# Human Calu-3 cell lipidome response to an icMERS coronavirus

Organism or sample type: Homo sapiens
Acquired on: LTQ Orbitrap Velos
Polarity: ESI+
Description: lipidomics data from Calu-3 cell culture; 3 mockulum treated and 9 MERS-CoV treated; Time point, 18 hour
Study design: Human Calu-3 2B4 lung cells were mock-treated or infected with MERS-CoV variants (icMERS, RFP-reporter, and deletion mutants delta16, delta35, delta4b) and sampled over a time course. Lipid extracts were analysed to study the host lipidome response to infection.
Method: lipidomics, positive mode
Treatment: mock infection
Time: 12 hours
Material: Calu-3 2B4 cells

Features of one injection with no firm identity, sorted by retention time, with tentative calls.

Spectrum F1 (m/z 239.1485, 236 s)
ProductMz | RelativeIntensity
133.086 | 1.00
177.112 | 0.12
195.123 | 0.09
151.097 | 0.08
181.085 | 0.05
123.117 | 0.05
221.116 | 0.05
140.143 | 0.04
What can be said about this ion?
Likely pentaethylene glycol, OCCOCCOCCOCCOCCO (C10H22O6, [M+H]+).
Assigned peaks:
  195.123: C8H19O5+ loss of C2H4O
  177.112: C8H17O4+ loss of C2H6O2
  151.097: C6H15O4+ loss of C4H8O2
  133.086: C6H13O3+ loss of C4H10O3
  123.117: C9H15+ loss of CH8O6
Candidates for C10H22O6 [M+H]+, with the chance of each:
  pentaethylene glycol, OCCOCCOCCOCCOCCO, p=0.76
  not listed, p=0.24

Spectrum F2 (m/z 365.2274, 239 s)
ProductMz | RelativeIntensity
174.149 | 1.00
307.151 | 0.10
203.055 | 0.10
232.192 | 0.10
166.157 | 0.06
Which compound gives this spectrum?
Fragments with one fitting formula: 174.149 C9H20NO2+. Tentative formulas, best first: C16H33N2O7+ 0.23.

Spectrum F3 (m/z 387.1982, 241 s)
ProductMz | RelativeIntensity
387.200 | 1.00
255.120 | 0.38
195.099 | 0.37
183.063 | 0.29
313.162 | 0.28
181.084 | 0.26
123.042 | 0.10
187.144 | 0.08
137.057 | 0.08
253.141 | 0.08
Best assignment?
Likely formula C17H32O8 ([M+Na]+, ion C17H32NaO8+).
Assigned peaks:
  387.200: precursor
  313.162: C14H26NaO6+ loss of C3H6O2
  255.120: C11H20NaO5+ loss of C6H12O3
  253.141: C12H22NaO4+ loss of C5H10O4
  195.099: C9H16NaO3+ loss of C8H16O5
  183.063: C7H12NaO4+
  181.084: C8H14NaO3+
  137.057: C6H10NaO2+
  123.042: C5H8NaO2+

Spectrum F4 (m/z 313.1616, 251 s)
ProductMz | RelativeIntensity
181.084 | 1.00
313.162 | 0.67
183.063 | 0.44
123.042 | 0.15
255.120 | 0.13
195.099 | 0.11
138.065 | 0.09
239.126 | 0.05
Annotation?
Likely formula C14H26O6 ([M+Na]+, ion C14H26NaO6+).
Assigned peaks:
  313.162: precursor
  255.120: C11H20NaO5+ loss of C3H6O
  239.126: C11H20NaO4+ loss of C3H6O2
  195.099: C9H16NaO3+ loss of C5H10O3
  183.063: C7H12NaO4+ loss of C7H14O2
  181.084: C8H14NaO3+ loss of C6H12O3
  123.042: C5H8NaO2+ loss of C9H18O4

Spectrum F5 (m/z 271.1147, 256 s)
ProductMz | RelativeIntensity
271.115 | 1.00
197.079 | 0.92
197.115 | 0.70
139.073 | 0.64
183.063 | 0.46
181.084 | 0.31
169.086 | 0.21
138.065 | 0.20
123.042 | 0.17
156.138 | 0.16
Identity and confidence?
Ion formula probably C11H20NaO6+. This spectrum alone may not be enough to confirm it.
Assigned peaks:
  271.115: precursor
  197.115: C9H18NaO3+ loss of C2H2O3
  197.079: C8H14NaO4+ loss of C3H6O2
  183.063: C7H12NaO4+ loss of C4H8O2
  181.084: C8H14NaO3+ loss of C3H6O3
  169.086: C9H13O3+ loss of C2H7NaO3
  139.073: C6H12NaO2+ loss of C5H8O4
  123.042: C5H8NaO2+ loss of C6H12O4

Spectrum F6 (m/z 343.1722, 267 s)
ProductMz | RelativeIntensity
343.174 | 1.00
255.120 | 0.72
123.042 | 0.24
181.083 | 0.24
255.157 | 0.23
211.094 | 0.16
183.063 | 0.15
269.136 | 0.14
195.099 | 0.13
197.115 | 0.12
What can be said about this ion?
Precursor loses C6H10O4 to 197.115. Tentative formulas, best first: C15H28NaO7+ 0.11.

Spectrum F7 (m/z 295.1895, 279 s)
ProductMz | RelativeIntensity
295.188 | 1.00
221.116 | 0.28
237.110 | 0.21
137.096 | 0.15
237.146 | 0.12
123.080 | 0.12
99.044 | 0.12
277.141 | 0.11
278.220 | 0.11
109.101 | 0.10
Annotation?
Ion formula probably C17H27O4+. This scan alone may not settle the call.

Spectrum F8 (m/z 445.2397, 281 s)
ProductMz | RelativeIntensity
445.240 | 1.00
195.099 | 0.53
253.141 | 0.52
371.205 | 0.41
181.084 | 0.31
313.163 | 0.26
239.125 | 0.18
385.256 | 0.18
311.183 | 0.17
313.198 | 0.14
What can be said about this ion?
Ion formula probably C20H38NaO9+.
Assigned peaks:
  445.240: precursor
  313.198: C15H30NaO5+ loss of C5H8O4
  313.163: C14H26NaO6+ loss of C6H12O3
  311.183: C15H28NaO5+ loss of C5H10O4
  253.141: C12H22NaO4+ loss of C8H16O5
  239.125: C11H20NaO4+
  195.099: C9H16NaO3+
  181.084: C8H14NaO3+

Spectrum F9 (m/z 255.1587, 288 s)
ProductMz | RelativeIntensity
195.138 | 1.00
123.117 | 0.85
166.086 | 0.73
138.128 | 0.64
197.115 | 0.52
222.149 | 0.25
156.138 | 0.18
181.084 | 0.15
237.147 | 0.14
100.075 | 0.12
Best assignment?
Composition C14H23O4+; not identified further. This scan alone may not settle the call.

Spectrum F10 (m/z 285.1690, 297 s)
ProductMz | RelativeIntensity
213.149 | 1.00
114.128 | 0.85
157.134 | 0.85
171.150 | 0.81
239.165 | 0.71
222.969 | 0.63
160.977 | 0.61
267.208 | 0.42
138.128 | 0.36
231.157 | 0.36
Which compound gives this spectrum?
Composition C15H25O5+; not identified further. This scan alone may not settle the call.

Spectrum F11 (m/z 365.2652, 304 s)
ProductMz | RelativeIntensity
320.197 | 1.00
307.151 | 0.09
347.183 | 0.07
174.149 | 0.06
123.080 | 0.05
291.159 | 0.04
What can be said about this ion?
Fragments with one fitting formula: 174.149 C9H20NO2+, 123.080 C8H11O+.

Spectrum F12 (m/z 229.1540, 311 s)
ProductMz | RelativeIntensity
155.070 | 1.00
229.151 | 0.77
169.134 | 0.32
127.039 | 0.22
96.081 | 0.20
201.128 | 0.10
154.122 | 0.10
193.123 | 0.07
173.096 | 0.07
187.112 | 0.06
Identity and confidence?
Composition C11H21N2O3+; not identified further. This scan alone may not settle the call.
Assigned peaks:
  169.134: C9H17N2O+ loss of C2H4O2
  155.070: C8H11O3+ loss of C3H10N2
  154.122: C9H16NO+ loss of C2H5NO2
  127.039: C6H7O3+ loss of C5H14N2
  96.081: C6H10N+ loss of C5H11NO3

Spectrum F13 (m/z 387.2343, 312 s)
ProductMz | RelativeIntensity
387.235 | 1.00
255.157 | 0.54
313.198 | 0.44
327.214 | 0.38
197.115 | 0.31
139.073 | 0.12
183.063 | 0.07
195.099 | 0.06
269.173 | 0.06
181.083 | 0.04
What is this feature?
Likely formula C18H36O7 ([M+Na]+, ion C18H36NaO7+).
Assigned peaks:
  387.235: precursor
  327.214: C16H32NaO5+ loss of C2H4O2
  313.198: C15H30NaO5+ loss of C3H6O2
  269.173: C13H26NaO4+ loss of C5H10O3
  255.157: C12H24NaO4+ loss of C6H12O3
  197.115: C9H18NaO3+ loss of C9H18O4
  195.099: C9H16NaO3+ loss of C9H20O4
  183.063: C7H12NaO4+
  181.083: C8H14NaO3+
  139.073: C6H12NaO2+

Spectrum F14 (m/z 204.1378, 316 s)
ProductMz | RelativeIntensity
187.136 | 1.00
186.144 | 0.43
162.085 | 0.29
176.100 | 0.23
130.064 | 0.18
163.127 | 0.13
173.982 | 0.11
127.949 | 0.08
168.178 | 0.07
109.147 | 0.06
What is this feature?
Ion formula probably C13H18NO+. Some main peaks are unassigned, so the spectrum may be mixed.

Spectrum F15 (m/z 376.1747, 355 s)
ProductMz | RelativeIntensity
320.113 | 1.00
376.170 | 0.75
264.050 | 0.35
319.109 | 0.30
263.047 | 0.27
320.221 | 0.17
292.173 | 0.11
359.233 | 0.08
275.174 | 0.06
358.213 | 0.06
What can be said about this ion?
Ion formula probably C20H26NO6+. This scan alone may not settle the call.
Assigned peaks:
  320.113: C16H18NO6+ loss of C4H8
  264.050: C12H10NO6+ loss of C8H16

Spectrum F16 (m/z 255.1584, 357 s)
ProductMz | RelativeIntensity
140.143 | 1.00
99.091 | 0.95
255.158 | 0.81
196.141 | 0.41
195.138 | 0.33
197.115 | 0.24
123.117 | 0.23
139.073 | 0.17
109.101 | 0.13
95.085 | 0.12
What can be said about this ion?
Ion formula probably C14H23O4+. This ion alone may not settle the call.

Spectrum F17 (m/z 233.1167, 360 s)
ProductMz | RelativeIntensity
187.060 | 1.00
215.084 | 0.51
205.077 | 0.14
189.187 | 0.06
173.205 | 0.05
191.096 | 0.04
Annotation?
Composition C14H17O3+; not identified further. This scan alone may not settle the call. Some main peaks are unassigned, so the spectrum may be mixed.

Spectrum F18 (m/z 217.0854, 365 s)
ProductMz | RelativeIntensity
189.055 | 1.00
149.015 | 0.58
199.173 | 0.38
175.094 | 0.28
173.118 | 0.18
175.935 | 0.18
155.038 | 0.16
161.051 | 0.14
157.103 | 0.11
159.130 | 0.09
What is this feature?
Ion formula probably C13H13O3+. Some main peaks are unassigned, so the spectrum may be mixed.

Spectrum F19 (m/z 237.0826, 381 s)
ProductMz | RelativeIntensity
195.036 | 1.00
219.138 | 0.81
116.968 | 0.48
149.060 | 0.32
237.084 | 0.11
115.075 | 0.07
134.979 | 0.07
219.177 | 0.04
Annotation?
Likely calcium adduct ion: CaC8H21O3S+.

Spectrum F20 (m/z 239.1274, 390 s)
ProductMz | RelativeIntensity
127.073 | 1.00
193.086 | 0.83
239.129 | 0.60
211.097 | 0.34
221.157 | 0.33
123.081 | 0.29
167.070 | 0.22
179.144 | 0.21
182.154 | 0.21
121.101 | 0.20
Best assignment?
Likely formula C13H18O4 ([M+H]+, ion C13H19O4+).
Assigned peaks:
  239.129: precursor
  211.097: C11H15O4+ loss of C2H4
  193.086: C11H13O3+ loss of C2H6O
  167.070: C9H11O3+ loss of C4H8O
  123.081: C8H11O+ loss of C5H8O3
  121.101: C9H13+ loss of C4H6O4

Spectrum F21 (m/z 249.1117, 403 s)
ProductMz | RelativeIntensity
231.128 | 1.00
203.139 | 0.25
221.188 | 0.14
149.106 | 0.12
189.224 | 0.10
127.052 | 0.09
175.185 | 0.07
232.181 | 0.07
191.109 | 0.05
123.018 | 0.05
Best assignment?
Composition C14H17O4+; not identified further. This scan alone may not settle the call. Some main peaks are unassigned, so the spectrum may be mixed.

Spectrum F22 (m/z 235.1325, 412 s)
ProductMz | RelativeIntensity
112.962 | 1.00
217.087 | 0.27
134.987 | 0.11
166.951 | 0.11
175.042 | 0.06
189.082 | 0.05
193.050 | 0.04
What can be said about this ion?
Ion formula probably C14H19O3+. Some main peaks are unassigned, so the spectrum may be mixed.

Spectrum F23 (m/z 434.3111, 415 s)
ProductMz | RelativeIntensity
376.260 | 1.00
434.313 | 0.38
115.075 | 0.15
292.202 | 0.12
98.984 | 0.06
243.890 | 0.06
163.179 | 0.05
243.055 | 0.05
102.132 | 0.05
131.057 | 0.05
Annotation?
Ion formula probably C23H40N5O3+. This scan alone may not settle the call.
Assigned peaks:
  434.313: precursor
  376.260: C21H34N3O3+ loss of C2H6N2
  292.202: C16H26N3O2+ loss of C7H14N2O
  115.075: C6H11O2+

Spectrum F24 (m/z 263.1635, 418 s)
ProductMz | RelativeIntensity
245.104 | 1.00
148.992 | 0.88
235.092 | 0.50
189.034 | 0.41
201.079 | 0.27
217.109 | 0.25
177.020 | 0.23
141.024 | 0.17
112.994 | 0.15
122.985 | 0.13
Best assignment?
Composition C16H23O3+; not identified further. This scan alone may not settle the call. Some main peaks are unassigned, so the spectrum may be mixed.

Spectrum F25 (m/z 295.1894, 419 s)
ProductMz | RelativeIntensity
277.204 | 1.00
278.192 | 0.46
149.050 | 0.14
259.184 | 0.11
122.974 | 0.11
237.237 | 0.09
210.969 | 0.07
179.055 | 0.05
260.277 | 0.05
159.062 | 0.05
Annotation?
Ion formula probably C17H27O4+. This scan alone may not settle the call. Some main peaks are unassigned, so the spectrum may be mixed.

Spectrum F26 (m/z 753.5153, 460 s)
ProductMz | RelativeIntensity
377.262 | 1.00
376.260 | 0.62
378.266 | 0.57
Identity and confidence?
Possibly a dimer of the ion at 377.262. Tentative formulas, best first: C41H74N2O8P+ 0.14.

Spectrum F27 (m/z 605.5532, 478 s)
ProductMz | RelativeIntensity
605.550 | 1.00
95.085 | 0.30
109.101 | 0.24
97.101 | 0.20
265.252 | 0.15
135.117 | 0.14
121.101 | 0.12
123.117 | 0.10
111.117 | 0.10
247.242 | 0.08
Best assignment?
Fragments with one fitting formula: 135.117 C10H15+, 123.117 C9H15+, 121.101 C9H13+, 111.117 C8H15+, 109.101 C8H13+, 97.101 C7H13+, 95.085 C7H11+.

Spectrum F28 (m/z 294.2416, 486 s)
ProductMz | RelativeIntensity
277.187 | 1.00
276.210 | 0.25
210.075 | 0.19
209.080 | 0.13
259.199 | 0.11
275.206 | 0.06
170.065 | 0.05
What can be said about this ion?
Ion formula probably C18H32NO2+. This scan alone may not settle the call. Some main peaks are unassigned, so the spectrum may be mixed.

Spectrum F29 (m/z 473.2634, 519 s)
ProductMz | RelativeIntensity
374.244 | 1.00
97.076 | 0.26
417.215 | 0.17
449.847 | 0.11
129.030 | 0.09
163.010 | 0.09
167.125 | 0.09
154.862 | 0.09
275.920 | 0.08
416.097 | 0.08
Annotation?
Fragments with one fitting formula: 97.076 C5H9N2+.

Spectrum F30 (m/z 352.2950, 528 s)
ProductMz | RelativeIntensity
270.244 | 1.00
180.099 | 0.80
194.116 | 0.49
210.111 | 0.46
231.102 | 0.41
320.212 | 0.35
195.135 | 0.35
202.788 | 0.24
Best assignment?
Ion formula probably C20H38N3O2+. This scan alone may not settle the call.
